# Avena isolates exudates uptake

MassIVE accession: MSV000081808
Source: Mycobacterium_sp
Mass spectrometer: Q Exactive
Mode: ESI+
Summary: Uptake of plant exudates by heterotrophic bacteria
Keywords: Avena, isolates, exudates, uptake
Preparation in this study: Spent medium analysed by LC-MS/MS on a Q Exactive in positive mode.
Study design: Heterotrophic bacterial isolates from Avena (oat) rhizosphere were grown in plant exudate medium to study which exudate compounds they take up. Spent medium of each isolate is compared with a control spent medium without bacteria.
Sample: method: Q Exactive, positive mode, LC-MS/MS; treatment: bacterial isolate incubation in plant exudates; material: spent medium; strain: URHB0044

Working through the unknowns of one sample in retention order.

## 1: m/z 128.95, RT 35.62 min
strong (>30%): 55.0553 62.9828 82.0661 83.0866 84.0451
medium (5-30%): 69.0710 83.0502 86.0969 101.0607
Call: Not annotated.

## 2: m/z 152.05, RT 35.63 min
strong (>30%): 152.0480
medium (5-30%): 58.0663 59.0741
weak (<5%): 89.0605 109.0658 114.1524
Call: Fragments with one fitting formula: 89.0605 C4H9O2+, 58.0663 C3H8N+.

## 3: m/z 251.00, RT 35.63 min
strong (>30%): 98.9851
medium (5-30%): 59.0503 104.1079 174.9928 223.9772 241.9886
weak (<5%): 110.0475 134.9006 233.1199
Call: Likely inorganic or metal-containing ion. (p = 0.80)

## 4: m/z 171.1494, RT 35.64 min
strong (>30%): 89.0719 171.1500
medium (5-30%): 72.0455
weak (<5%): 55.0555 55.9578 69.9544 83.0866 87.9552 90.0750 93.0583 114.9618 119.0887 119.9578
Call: Fragments with one fitting formula: 89.0719 C3H9N2O+, 83.0866 C6H11+, 72.0455 C3H6NO+.

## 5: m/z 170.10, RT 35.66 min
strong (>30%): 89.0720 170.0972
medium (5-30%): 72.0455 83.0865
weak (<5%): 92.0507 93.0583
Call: Fragments with one fitting formula: 83.0865 C6H11+.

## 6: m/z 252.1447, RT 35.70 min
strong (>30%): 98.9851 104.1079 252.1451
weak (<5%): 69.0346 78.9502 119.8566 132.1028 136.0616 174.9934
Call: Fragments with one fitting formula: 132.1028 C6H14NO2+, 104.1079 C5H14NO+.

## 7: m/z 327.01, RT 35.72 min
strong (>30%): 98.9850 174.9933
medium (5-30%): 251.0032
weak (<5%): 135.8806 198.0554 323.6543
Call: Not annotated.

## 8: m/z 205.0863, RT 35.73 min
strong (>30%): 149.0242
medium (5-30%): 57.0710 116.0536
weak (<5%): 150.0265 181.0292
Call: Fragments with one fitting formula: 57.0710 C4H9+.

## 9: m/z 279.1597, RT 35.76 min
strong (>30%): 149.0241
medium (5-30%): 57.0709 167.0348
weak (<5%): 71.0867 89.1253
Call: Fragments with one fitting formula: 57.0709 C4H9+.

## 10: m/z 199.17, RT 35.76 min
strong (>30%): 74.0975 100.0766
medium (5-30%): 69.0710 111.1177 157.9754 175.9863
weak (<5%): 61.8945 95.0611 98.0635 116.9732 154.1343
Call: Fragments with one fitting formula: 111.1177 C8H15+, 69.0710 C5H9+.

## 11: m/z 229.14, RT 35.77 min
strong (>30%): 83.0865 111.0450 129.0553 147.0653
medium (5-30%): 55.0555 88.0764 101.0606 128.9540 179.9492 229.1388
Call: Unassigned.

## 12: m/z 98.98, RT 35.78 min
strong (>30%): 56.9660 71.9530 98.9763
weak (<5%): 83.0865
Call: Likely inorganic or metal-containing ion. (p = 0.80)

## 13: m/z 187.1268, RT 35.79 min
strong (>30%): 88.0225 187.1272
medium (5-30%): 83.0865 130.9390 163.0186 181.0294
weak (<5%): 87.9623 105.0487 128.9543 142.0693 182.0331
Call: Fragments with one fitting formula: 83.0865 C6H11+.

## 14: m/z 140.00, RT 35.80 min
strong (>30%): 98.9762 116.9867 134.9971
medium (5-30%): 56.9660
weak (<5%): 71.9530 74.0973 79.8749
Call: Likely inorganic or metal-containing ion. (p = 0.80)

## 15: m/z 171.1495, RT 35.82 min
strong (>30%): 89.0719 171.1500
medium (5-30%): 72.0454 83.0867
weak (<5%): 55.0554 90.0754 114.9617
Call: Fragments with one fitting formula: 89.0719 C3H9N2O+, 83.0867 C6H11+, 72.0454 C3H6NO+.

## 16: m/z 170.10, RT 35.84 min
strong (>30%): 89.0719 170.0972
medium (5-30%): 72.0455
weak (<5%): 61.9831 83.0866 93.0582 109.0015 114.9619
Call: Fragments with one fitting formula: 83.0866 C6H11+.

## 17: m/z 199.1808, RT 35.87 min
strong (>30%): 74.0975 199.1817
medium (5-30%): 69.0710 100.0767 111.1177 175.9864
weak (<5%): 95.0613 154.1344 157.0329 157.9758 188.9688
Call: Fragments with one fitting formula: 111.1177 C8H15+, 100.0767 C5H10NO+, 74.0975 C4H12N+, 69.0710 C5H9+.

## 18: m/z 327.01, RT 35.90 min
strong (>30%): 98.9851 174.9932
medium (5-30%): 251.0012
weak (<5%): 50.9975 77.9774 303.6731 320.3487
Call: No annotation.

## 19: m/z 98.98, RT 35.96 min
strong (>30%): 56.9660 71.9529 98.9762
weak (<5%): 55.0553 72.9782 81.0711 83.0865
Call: Likely inorganic or metal-containing ion. (p = 0.80)

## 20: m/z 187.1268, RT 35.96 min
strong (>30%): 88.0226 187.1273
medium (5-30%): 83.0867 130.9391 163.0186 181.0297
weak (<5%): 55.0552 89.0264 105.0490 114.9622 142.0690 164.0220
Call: Fragments with one fitting formula: 83.0867 C6H11+.

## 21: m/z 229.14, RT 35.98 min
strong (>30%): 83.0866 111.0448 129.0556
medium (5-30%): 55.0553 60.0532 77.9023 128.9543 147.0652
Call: Fragments with one fitting formula: 83.0866 C6H11+.

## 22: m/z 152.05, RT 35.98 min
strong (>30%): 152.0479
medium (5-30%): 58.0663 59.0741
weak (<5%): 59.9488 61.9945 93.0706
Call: Fragments with one fitting formula: 58.0663 C3H8N+.

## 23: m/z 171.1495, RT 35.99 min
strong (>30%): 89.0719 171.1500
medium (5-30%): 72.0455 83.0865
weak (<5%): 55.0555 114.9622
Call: Fragments with one fitting formula: 89.0719 C3H9N2O+, 83.0865 C6H11+, 72.0455 C3H6NO+.

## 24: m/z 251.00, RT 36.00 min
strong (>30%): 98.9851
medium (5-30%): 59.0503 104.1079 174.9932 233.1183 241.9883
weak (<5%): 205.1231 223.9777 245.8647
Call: Likely inorganic or metal-containing ion. (p = 0.80)

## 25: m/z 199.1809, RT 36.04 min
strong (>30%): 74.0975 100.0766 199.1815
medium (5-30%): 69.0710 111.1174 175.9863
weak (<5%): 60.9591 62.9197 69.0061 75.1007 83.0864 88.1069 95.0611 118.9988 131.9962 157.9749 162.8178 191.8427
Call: Fragments with one fitting formula: 111.1174 C8H15+, 100.0766 C5H10NO+, 74.0975 C4H12N+, 69.0710 C5H9+.
